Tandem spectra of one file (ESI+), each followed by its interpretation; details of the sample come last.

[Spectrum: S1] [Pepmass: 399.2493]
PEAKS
59.062 = 0.04
85.028 = 0.05 C4H5O2+
119.084 = 0.06
133.063 = 0.05
135.077 = 0.06
136.084 = 0.03
199.072 = 0.20 C6H16O5P+
209.108 = 0.04
264.125 = 0.04
299.161 = 0.33 C12H28O6P+ from *OP(=O)(OCCOCCCC)OCCOCCCC
317.115 = 0.16
338.974 = 0.04
346.278 = 0.03
399.250 = 1.00 C18H40O7P+ precursor
$$$$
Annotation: Likely Tri(butoxyethyl)phosphate, CCCCOCCOP(=O)(OCCOCCCC)OCCOCCCC (C18H39O7P, [M+H]+). Class: Organic phosphoric acids and derivatives. Eluted at 71 s.
Candidates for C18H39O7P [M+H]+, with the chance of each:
Tri(butoxyethyl)phosphate, CCCCOCCOP(=O)(OCCOCCCC)OCCOCCCC 80%
something else 20%

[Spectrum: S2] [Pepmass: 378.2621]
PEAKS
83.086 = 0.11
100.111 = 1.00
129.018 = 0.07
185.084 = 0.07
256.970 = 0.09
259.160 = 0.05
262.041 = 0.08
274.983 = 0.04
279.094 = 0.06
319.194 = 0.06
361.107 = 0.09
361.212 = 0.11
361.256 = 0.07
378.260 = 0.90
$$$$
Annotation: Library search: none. Formula candidates: C22H36NO4+ 0.18. Small ions: 100.111 C6H14N+, 83.086 C6H11+. Eluted at 72 s.

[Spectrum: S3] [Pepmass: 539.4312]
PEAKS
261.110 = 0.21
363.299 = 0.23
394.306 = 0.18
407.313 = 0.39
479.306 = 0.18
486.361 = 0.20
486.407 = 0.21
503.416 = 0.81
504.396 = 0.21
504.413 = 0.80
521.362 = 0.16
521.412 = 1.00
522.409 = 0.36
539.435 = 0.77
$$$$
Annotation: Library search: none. No confident formula. Mass differences fit H2O + NH3 to 504.396. Eluted at 74 s.

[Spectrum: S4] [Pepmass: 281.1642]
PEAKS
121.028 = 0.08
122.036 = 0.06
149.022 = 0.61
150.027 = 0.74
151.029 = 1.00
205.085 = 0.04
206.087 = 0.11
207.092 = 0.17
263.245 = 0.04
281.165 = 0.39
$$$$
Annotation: Ion formula probably C16H23O4+. What was isolated is the M+2 isotope of that ion. Eluted at 75 s.

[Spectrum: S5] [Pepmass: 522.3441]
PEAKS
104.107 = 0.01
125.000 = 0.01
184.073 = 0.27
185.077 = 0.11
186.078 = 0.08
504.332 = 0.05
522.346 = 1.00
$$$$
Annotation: Tentatively the lipid LPC 18:2 (C26H50NO7P, [M+H]+). What was isolated is the M+2 isotope of that ion. Eluted at 76 s.

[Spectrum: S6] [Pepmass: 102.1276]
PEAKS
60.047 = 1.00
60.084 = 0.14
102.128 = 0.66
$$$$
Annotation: Ion formula probably C6H16N+. May be an in-source fragment. Eluted at 77 s.

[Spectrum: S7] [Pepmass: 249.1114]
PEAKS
79.057 = 0.04
99.045 = 0.04
105.070 = 0.19 C8H9+
133.064 = 1.00 C9H9O+
231.104 = 0.07
231.129 = 0.05
249.113 = 0.36 C14H17O4+ precursor
$$$$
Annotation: Ion formula probably C14H17O4+. The call may need more than this one scan. Eluted at 78 s.

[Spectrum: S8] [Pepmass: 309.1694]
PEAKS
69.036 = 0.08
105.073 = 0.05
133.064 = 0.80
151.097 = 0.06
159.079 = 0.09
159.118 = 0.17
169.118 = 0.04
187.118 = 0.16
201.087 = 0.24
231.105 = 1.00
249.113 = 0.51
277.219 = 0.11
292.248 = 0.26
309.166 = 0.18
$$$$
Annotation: Ion formula probably C17H25O5+. A better scan would help confirm this. Eluted at 78 s.

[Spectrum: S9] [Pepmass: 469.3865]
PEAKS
283.177 = 0.05
284.181 = 0.06
291.231 = 0.11
349.348 = 0.05 C24H45O+
367.361 = 0.09
391.360 = 0.04
397.349 = 0.10
405.373 = 0.04 C27H49O2+ loss of CH2O2 + H2O
415.358 = 0.59 C28H47O2+ loss of 3 H2O
433.368 = 0.64 C28H49O3+ loss of 2 H2O
451.379 = 0.11 C28H51O4+ loss of H2O
452.370 = 0.03
469.390 = 1.00 C28H53O5+ precursor
$$$$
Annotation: Likely formula C28H52O5 ([M+H]+, ion C28H53O5+). Eluted at 95 s.

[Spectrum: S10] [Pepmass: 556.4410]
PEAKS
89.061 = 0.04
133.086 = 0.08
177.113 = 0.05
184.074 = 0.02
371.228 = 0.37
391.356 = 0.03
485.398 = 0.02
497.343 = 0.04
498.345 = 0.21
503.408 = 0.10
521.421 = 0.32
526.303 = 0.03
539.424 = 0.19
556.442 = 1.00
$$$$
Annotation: Tentatively Octaethylene glycol monododecyl ether, CCCCCCCCCCCCOCCOCCOCCOCCOCCOCCOCCOCCO or a related isomer (C28H58O9, [M+NH4]+). Eluted at 96 s.

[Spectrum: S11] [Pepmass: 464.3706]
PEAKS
135.084 = 0.11
149.096 = 0.07 C10H13O+
163.149 = 0.27 C12H19+
167.107 = 0.11 C10H15O2+
187.149 = 0.11
205.159 = 0.24 C14H21O+
207.140 = 0.08
223.169 = 1.00 C14H23O2+
393.312 = 0.09
401.346 = 0.11
411.325 = 0.26 C28H43O2+ loss of 2 H2O + NH3
429.338 = 0.42 C28H45O3+ loss of H2O + NH3
447.353 = 0.92
464.372 = 0.88 C28H50NO4+ precursor
$$$$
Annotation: Likely formula C28H46O4 ([M+NH4]+, ion C28H50NO4+). Eluted at 98 s.

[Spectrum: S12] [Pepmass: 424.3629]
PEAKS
89.061 = 0.10
133.086 = 0.15
177.113 = 0.04
239.149 = 0.78 C10H23O6+
407.257 = 0.05
407.337 = 0.41 C22H47O6+ loss of NH3
424.361 = 1.00 C22H50NO6+ precursor
$$$$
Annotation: Likely Laureth-5, CCCCCCCCCCCCOCCOCCOCCOCCOCCO or a close isomer (C22H46O6, [M+NH4]+). Class: Organooxygen compounds. Eluted at 103 s.
Candidates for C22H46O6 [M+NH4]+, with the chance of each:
Laureth-5, CCCCCCCCCCCCOCCOCCOCCOCCOCCO 78%
CCCCCCCCCCC(C)OCCOCCOCCOCCOCCO 4%
something else 18%

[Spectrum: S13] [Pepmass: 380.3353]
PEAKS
89.061 = 0.16
102.128 = 0.07
133.086 = 0.17
177.112 = 0.06
195.123 = 1.00 C8H19O5+
363.311 = 0.78 C20H43O5+ loss of NH3
380.337 = 0.48 C20H46NO5+ precursor
$$$$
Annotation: Likely 3,6,9,12-Tetraoxatetracosan-1-ol, CCCCCCCCCCCCOCCOCCOCCOCCO or a close isomer (C20H42O5, [M+NH4]+). Eluted at 108 s.
Candidates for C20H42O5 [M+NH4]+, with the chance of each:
3,6,9,12-Tetraoxatetracosan-1-ol, CCCCCCCCCCCCOCCOCCOCCOCCO 79%
2-[2-[2-[2-(3-methylundecoxy)ethoxy]ethoxy]ethoxy]ethanol, CCCCCCCCC(C)CCOCCOCCOCCOCCO 4%
something else 17%

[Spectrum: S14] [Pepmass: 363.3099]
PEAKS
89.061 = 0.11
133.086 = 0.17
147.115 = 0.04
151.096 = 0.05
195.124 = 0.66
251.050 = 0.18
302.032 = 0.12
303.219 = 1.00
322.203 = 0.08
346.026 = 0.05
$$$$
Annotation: Likely formula C20H42O5 ([M+H]+, ion C20H43O5+). Eluted at 110 s.

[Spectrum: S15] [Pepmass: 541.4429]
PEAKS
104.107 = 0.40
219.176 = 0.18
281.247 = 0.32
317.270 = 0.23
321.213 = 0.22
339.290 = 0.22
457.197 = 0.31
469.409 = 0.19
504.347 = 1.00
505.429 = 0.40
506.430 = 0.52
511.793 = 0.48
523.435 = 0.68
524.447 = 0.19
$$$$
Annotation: Ion formula probably C32H61O6+. The call may need more than this one scan. Eluted at 110 s.

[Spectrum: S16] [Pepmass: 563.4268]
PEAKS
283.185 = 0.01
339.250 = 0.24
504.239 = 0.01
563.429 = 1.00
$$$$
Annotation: Ion formula probably C32H60NaO6+. Another ion of the same compound would help confirm this. Eluted at 113 s.

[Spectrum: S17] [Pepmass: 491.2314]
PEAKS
147.021 = 0.04 C5H8O3P+
165.032 = 0.07 C5H10O4P+
183.042 = 0.15
211.132 = 0.04 C12H19O3+
229.002 = 0.39 C5H11O6P2+
379.106 = 0.09 C15H25O7P2+
435.169 = 1.00 C19H33O7P2+ loss of C4H8
491.231 = 0.19 C23H41O7P2+ precursor
$$$$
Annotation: Ion formula probably C23H41O7P2+. Class: Benzene and substituted derivatives. Eluted at 115 s.

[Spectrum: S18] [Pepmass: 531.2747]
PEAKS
119.085 = 0.44 C9H11+
133.064 = 0.10 C9H9O+
235.149 = 0.03 C18H19+
243.105 = 0.02
263.127 = 0.05 C15H19O4+
307.118 = 0.05 C16H19O6+
397.201 = 0.08 C24H29O5+
411.181 = 0.07 C24H27O6+
531.275 = 1.00 C33H39O6+ precursor
$$$$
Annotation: Ion formula probably C33H39O6+. Another ion of the same compound would help confirm this. Eluted at 124 s.

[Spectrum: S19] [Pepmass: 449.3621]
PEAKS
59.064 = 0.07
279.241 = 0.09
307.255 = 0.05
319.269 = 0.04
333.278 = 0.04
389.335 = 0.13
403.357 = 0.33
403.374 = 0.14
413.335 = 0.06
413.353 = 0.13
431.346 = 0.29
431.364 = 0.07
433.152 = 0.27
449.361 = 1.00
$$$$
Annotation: The ion is C28H49O4+. Another ion of the same compound would help confirm this. Eluted at 125 s.

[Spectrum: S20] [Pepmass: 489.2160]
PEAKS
147.021 = 0.13 C5H8O3P+
175.015 = 0.04 C6H8O4P+
321.028 = 0.45 C11H15O7P2+
377.091 = 1.00 C15H23O7P2+
433.154 = 0.85 C19H31O7P2+ loss of C4H8
489.217 = 0.70 C23H39O7P2+ precursor
$$$$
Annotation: Ion formula probably C23H39O7P2+. Another ion of the same compound would help confirm this. Eluted at 126 s.

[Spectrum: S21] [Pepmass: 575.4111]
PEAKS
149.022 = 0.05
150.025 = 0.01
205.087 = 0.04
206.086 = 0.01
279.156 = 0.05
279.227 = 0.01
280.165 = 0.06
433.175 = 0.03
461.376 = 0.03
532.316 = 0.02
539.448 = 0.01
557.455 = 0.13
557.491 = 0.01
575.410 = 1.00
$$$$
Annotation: Ion formula probably C29H60NaO9+. Another ion of the same compound would help confirm this. Eluted at 126 s.

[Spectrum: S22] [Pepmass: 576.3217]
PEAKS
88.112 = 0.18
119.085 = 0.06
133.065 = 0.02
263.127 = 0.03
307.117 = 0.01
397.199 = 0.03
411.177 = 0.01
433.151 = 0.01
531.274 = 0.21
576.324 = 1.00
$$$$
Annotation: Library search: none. No confident formula. Small ions: 119.085 C9H11+, 88.112 C5H14N+. Eluted at 126 s.

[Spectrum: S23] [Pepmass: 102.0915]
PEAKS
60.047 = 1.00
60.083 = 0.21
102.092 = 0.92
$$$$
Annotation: Ion formula probably C5H12NO+. Eluted at 128 s.

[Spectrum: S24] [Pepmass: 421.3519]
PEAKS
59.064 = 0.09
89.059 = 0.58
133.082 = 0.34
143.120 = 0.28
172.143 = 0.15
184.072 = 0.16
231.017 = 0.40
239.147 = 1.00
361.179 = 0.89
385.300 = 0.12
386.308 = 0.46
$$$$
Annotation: The ion is C23H49O6+. A better scan would help confirm this. Eluted at 128 s.

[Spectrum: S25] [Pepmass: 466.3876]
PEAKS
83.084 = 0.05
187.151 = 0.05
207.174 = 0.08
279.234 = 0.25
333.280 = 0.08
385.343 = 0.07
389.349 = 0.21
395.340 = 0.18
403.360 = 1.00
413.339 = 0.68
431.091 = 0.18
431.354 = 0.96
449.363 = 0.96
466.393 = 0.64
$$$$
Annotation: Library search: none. No confident formula. Mass differences fit NH3 to 449.363. Eluted at 129 s.

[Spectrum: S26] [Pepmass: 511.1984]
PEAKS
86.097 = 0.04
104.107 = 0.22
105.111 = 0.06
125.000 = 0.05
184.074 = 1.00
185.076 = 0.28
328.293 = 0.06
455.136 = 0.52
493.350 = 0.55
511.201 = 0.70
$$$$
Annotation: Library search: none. No confident formula. Mass differences fit C4H8 to 455.136. Small ions: 104.107 C5H14NO+. Eluted at 129 s.

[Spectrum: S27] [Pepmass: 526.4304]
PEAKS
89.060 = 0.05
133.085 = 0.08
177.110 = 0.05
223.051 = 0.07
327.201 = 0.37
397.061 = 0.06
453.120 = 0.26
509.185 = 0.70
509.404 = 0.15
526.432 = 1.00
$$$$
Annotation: Likely formula C27H56O8 ([M+NH4]+, ion C27H60NO8+). Eluted at 129 s.

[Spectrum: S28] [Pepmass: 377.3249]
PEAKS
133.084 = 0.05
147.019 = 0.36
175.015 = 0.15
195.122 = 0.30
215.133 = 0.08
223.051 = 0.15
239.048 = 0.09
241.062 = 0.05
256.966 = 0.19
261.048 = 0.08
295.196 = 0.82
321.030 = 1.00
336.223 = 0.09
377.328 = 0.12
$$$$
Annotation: Ion formula probably C21H45O5+. Eluted at 130 s.

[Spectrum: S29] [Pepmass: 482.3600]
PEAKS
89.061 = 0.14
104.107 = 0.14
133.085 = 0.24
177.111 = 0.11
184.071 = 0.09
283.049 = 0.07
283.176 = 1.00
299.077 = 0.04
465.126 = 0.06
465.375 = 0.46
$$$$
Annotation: Ion formula probably C24H53NO6P+. Eluted at 130 s.

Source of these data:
Material: pooled human plasma standard
Run type: standard
Method: QTOF positive mode
Title: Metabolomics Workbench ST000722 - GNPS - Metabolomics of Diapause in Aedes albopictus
